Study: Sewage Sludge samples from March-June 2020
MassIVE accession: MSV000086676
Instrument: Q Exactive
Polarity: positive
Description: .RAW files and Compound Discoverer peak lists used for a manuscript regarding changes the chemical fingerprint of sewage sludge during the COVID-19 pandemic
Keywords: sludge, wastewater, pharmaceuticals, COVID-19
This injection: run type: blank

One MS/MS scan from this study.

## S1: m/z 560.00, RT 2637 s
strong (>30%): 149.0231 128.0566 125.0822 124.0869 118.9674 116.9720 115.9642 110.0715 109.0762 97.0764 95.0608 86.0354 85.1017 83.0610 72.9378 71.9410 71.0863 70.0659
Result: No annotation.
